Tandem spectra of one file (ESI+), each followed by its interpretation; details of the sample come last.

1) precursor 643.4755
97.1028,29
125.0962,42 <C8H13O+>
171.1017,27 <C9H15O3+>
189.1117,100 <C9H17O4+>
227.1281,74 <C12H19O4+>
245.1414,33
313.2726,58 <C19H37O3+>
369.2281,52 <C20H33O6+>
387.2382,51 <C20H35O7+>
455.3689,27
483.3676,34 <C28H51O6+>
625.4633,34
641.2882,78
641.7892,66
Assignment: Best ion formula, uncertain: C36H67O9+. Retention 8.2 min.

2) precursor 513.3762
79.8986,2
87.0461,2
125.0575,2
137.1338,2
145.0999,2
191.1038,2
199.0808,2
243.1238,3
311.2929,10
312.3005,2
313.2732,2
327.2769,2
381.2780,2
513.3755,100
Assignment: Tentative formulas, best first: C27H54NaO7+, score 0.09. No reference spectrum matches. Retention 7.8 min.

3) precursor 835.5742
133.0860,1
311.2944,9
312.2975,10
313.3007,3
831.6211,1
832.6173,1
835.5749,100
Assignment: The ion is C42H84NaO14+. Another ion of the same compound would help confirm this. Retention 7.9 min.

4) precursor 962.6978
89.0596,3
133.0854,6
177.1114,5
239.1535,2
283.2629,9 <C18H35O2+>
284.2664,3
309.2768,2
311.2942,100 <C20H39O2+>
312.2981,24
313.3003,3
355.3225,2
443.3693,2
945.6686,3
962.6937,11 <C48H100NO17+ precursor>
Assignment: Ion C48H100NO17+, likely [M+NH4]+ of C48H96O17; structure open. Retention 7.9 min.
Candidates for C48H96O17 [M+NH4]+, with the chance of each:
- CCCCCCCCCCCCCCCCCC(=O)OCCOCCOCCOCCOCCOCCOCCOCCOCCOCCOCCOCCOCCOCCOCCO (in silico) 16%
- not listed 84%

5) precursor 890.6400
89.0592,6 <C4H9O2+>
115.0735,4
133.0860,14
144.0757,4
177.1100,6
227.1276,4
255.2281,13
283.2627,100 <C18H35O2+>
284.2675,14
285.2712,4
307.1568,4
887.5438,7
888.4965,5
888.5352,5
Assignment: Tentatively CCCCCCCCCCCCCCCC(=O)OCCOCCOCCOCCOCCOCCOCCOCCOCCOCCOCCOCCOCCOCCO or a related isomer (C44H88O16, [M+NH4]+). This scan alone may not settle the call. Retention 7.4 min.
Candidates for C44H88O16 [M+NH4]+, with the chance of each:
- CCCCCCCCCCCCCCCC(=O)OCCOCCOCCOCCOCCOCCOCCOCCOCCOCCOCCOCCOCCOCCO 69%
- not listed 31%

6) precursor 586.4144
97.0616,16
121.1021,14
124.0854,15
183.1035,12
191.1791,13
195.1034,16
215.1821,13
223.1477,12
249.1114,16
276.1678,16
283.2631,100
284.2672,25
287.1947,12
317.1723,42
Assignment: Fragments with one fitting formula: 121.1021 C9H13+. No confident formula. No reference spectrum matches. Retention 7.2 min.

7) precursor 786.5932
89.0585,3
133.0858,8
283.2623,10 <C18H35O2+>
284.2657,3
311.2945,100 <C20H39O2+>
312.2978,23
313.2998,2
786.5891,3 <C40H84NO13+ precursor>
Assignment: Tentatively CCCCCCCCCCCCCCCCCC(=O)OCCOCCOCCOCCOCCOCCOCCOCCOCCOCCOCCO or a related isomer (C40H80O13, [M+NH4]+). Class: Fatty Acyls. Retention 8.0 min.
Candidates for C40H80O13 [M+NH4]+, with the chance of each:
- CCCCCCCCCCCCCCCCCC(=O)OCCOCCOCCOCCOCCOCCOCCOCCOCCOCCOCCO 67%
- not listed 33%

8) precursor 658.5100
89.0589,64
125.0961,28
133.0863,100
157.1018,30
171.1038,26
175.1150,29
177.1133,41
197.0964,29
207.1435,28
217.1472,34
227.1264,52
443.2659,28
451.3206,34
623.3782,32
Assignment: Best ion formula, uncertain: C33H72NO11+. Retention 6.8 min.

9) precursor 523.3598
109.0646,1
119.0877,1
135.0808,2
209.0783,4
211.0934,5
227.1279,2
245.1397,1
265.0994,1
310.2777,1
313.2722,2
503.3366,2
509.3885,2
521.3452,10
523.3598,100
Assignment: The ion is C28H52NaO7+. This scan alone may not settle the call. Retention 7.7 min.

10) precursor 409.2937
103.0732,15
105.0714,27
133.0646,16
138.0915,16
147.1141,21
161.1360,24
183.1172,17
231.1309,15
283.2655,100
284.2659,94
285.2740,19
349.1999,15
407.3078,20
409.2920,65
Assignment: Best ion formula, uncertain: C24H41O5+. Some main peaks are unassigned, so the spectrum may be mixed. Retention 7.6 min.

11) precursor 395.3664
91.0529,28
95.0851,34 <C7H11+>
105.0692,25 <C8H9+>
109.1001,29
131.0848,40 <C10H11+>
133.1009,30
145.1007,100 <C11H13+>
147.1162,44 <C11H15+>
157.1023,28 <C12H13+>
159.1166,64 <C12H15+>
173.1297,30
199.1465,26
213.1633,32 <C16H21+>
395.3641,38 <C29H47+ precursor>
Assignment: Best ion formula, uncertain: C29H47+. Class: Steroids and steroid derivatives. Retention 7.0 min.
Candidates, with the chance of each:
- Ikshusterol, CCC(CCC(C)C1CCC2C3C(O)C=C4CC(O)CCC4(C)C3CCC12C)C(C)C as [M+H-2H2O]+ 19%
- Stigmast-4-ene-3,6-diol, CCC(CCC(C)C1CCC2C3CC(O)C4=CC(O)CCC4(C)C3CCC12C)C(C)C as [M+H-2H2O]+ 4%
- CCC(CCC(C)C1CCC2C3C=CC4=CC=CCC4(C)C3CCC12C)C(C)C as [M+H]+ 4%
- not listed 73%

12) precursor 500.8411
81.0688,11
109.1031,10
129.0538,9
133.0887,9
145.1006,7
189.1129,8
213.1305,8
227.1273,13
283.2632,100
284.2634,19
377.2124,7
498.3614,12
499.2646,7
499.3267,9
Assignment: Fragments with one fitting formula: 145.1006 C11H13+. No confident formula. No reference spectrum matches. Retention 7.3 min.

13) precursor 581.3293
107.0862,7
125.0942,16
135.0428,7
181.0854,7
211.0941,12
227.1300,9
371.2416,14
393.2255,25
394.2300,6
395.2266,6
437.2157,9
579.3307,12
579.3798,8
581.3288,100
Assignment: Best ion formula, uncertain: C29H50NaO10+. This scan alone may not settle the call. Retention 6.3 min.

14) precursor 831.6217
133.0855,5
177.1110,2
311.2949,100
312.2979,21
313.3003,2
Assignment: Ion C42H88NO14+, likely [M+NH4]+ of C42H84O14; structure open. The selected precursor is its M+1 isotope peak. Retention 7.9 min.

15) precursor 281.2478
79.0543,35 <C6H7+>
81.0679,31
91.0531,73
92.0574,28
93.0691,56 <C7H9+>
95.0850,97 <C7H11+>
105.0694,81 <C8H9+>
107.0845,64
109.1006,56 <C8H13+>
119.0860,71 <C9H11+>
121.1013,42 <C9H13+>
123.1164,28 <C9H15+>
133.1012,100
147.1181,48
Assignment: A weak lead: FA 18:1;O, C18H34O3, [M+H-H2O]+. Retention 7.4 min.

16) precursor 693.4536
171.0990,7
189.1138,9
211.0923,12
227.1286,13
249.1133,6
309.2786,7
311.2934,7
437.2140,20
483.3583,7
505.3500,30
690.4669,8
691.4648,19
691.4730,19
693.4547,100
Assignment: The ion is C37H66NaO10+. This scan alone may not settle the call. Retention 8.2 min.

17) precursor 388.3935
91.0114,2
91.0534,38 <C7H7+>
92.0565,6
123.0870,2
161.1297,2
233.0666,2
283.2573,2
296.3315,97 <C20H42N+>
297.3328,22
298.3363,4
388.3930,100 <C27H50N+ precursor>
Assignment: Best ion formula, uncertain: C27H50N+. Class: Benzene and substituted derivatives. This scan alone may not settle the call. Retention 7.6 min.

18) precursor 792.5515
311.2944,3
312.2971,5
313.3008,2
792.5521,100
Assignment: Best ion formula, uncertain: C45H79NO8P+. This scan alone may not settle the call. Retention 8.0 min.

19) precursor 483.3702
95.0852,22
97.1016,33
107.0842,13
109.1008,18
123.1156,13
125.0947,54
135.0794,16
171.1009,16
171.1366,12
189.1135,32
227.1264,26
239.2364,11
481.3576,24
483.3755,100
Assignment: Fragments with one fitting formula: 109.1008 C8H13+, 97.1016 C7H13+, 95.0852 C7H11+. No confident formula. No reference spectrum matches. Retention 7.7 min.

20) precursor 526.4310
89.0590,64
97.1020,12 <C7H13+>
111.1166,18 <C8H15+>
133.0858,100
137.1305,12
155.1075,13 <C9H15O2+>
177.1101,47
189.1639,18 <C14H21+>
219.1384,19 <C14H19O2+>
283.1724,18
285.1822,25
327.1975,48
451.3214,13
523.3450,13
Assignment: Best ion formula, uncertain: C27H60NO8+. This scan alone may not settle the call. Retention 6.8 min.

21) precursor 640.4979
107.0865,4 <C8H11+>
133.0816,4
140.0696,5
151.1093,3
165.1126,3
227.1293,7 <C12H19O4+>
255.2313,42 <C16H31O2+>
256.2383,8
283.2671,5
297.2782,100 <C19H37O2+>
298.2821,26
299.2835,6
317.1768,4
345.2151,4
Assignment: Ion C33H70NO10+, likely [M+NH4]+ of C33H66O10; structure open. This scan alone may not settle the call. Retention 7.8 min.
Candidates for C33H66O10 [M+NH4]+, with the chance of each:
- CCCCCCCCCCCCCCCCC(=O)OCCOCCOCCOCCOCCOCCOCCOCCO (in silico) 16%
- not listed 84%

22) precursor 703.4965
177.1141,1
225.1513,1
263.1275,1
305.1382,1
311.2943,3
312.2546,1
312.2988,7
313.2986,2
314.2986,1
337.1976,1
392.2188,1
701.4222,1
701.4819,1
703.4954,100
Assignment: Best ion formula, uncertain: C36H72NaO11+. This scan alone may not settle the call. Retention 8.1 min.

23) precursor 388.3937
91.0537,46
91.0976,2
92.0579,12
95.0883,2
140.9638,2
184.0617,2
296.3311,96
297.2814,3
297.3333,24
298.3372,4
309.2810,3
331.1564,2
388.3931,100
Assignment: Fragments with one fitting formula: 91.0537 C7H7+. Tentative formulas, best first: C27H50N+, score 0.46. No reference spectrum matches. Retention 8.1 min.

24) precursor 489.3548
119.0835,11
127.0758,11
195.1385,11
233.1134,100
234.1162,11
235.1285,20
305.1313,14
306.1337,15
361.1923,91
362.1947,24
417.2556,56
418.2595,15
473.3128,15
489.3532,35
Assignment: Best ion formula, uncertain: C28H50NaO5+. Some main peaks are unassigned, so the spectrum may be mixed. Retention 8.3 min.

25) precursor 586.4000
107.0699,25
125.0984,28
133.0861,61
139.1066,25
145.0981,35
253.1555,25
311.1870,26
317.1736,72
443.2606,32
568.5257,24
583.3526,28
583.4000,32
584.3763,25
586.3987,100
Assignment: Fragments with one fitting formula: 107.0699 C4H11O3+. No confident formula. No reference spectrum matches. Retention 7.1 min.

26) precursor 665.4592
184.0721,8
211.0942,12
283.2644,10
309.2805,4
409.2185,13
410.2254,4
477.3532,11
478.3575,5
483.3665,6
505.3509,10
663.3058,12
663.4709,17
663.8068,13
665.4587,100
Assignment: No confident formula. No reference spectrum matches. Retention 8.2 min.

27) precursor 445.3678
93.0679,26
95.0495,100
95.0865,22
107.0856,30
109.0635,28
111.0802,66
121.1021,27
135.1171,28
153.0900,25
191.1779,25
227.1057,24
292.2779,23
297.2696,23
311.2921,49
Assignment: Best ion formula, uncertain: C29H49O3+. Retention 7.7 min.

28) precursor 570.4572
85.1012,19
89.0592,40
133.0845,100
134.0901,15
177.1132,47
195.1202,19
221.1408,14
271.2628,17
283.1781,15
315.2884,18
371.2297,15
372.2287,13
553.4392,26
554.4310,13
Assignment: The ion is C29H64NO9+. This scan alone may not settle the call. Retention 6.7 min.

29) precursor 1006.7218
89.0599,8 <C4H9O2+>
115.0779,4
133.0848,22
177.1124,4
189.0940,4
221.1402,5
283.2621,13 <C18H35O2+>
311.2948,100 <C20H39O2+>
312.2979,25
313.2998,4
355.3250,6
443.3719,4
1003.6157,4
1006.7209,8 <C50H104NO18+ precursor>
Assignment: Ion C50H104NO18+, likely [M+NH4]+ of C50H100O18; structure open. Retention 7.9 min.
Candidates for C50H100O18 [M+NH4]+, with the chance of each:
- CCCCCCCCCCCCCCCCCC(=O)OCCOCCOCCOCCOCCOCCOCCOCCOCCOCCOCCOCCOCCOCCOCCOCCO (in silico) 21%
- not listed 79%

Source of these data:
Species: Homo sapiens
MS platform: maXis
This injection: time: lab visit; extract: methanol 100%; clinical group: transplant recipients, chronic illness; material: face skin swab; method: reverse phase C18, ESI positive, maXis Impact HD; treatment: immunosuppressant therapy after organ transplant; side: Left
Title: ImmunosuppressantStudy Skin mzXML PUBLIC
